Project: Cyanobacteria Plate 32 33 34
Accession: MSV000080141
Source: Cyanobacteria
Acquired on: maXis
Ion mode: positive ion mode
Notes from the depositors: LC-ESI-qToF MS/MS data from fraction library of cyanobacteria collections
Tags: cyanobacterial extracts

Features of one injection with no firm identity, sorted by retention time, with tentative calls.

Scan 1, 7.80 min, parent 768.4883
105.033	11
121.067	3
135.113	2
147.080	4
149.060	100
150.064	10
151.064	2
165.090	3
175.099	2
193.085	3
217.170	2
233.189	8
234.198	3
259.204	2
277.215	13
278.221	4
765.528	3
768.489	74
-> C41H70NO12+; most likely C41H66O12 as [M+NH4]+. No structure assigned. Class: Benzene and substituted derivatives. Estimated probability 0.89.
Structure candidates for C41H66O12 [M+NH4]+, most likely first: 46% CCCCCCCCc1ccc(OCCOCCOCCOCCOCCOCCOCCOCCOCCOCCOC(=O)c2ccccc2)cc1; 7% CC(C)(C)CC(C)(C)c1ccc(OCCOCCOCCOCCOCCOCCOCCOCCOCCOCCOC(=O)c2ccccc2)cc1 (in silico); 47% none of these
Peaks: m/z 768.489 precursor; m/z 277.215 C18H29O2+; m/z 233.189 C16H25O+; m/z 149.060 C9H9O2+; m/z 105.033 C7H5O+

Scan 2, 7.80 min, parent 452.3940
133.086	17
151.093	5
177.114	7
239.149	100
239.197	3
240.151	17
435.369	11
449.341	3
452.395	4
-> Tentatively CCCCCCCCCCCCCCOCCOCCOCCOCCOCCO or a related isomer (C24H50O6, [M+NH4]+). Class: Organooxygen compounds. Estimated probability 0.51.
Structure candidates for C24H50O6 [M+NH4]+, most likely first: 43% CCCCCCCCCCCCCCOCCOCCOCCOCCOCCO; 5% CCCCCCCCCCCCC(C)OCCOCCOCCOCCOCCO (in silico); 52% none of these
Peaks: m/z 452.395 precursor; m/z 435.369 C24H51O6+ loss of NH3; m/z 239.149 C10H23O6+

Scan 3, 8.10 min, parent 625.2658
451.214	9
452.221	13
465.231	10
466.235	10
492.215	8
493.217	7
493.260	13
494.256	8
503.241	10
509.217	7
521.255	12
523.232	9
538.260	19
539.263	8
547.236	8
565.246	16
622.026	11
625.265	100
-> Tentative composition C35H37N4O7+. Estimated probability 0.58.
Peaks: m/z 625.265 precursor; m/z 565.246 C33H33N4O5+ loss of C2H4O2; m/z 547.236 C33H31N4O4+ loss of C2H6O3; m/z 538.260 C34H36NO5+ loss of CHN3O2; m/z 523.232 C31H31N4O4+; m/z 509.217 C30H29N4O4+; m/z 493.217 C34H27N3O+•

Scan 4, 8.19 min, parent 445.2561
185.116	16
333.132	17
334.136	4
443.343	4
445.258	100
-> C24H38NaO6+; most likely C24H38O6 as [M+Na]+. No structure assigned. Class: Benzene and substituted derivatives. Estimated probability 0.83.
Structure candidates for C24H38O6 [M+Na]+, most likely first: 15% CCCCCCCCOC(=O)c1ccccc1C(=O)OCCOCCOCCCC (in silico); 3% CCCCOCCOCCOC(=O)c1ccccc1C(=O)OCC(CC)CCCC (in silico); 82% none of these
Peaks: m/z 445.258 precursor; m/z 333.132 C16H22NaO6+; m/z 185.116 C10H17O3+

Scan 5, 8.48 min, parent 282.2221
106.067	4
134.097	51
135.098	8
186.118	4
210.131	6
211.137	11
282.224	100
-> Formula candidates: C20H28N+ (score 0.27, explains 36%). Small ions: 134.097 C9H12N+.

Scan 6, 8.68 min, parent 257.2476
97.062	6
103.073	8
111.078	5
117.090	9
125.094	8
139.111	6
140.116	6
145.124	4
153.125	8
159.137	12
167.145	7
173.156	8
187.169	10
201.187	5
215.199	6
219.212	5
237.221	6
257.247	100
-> Composition C16H33O2+; not identified further. This scan alone may not settle the call.

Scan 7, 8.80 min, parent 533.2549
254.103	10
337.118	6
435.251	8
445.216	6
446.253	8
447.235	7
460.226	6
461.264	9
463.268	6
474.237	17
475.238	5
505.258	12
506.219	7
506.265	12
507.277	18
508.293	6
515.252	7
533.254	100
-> Tentative composition C33H33N4O3+. This scan alone may not settle the call.

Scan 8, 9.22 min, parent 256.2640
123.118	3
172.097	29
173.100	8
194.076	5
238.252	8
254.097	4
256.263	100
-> Tentative composition C16H34NO+.
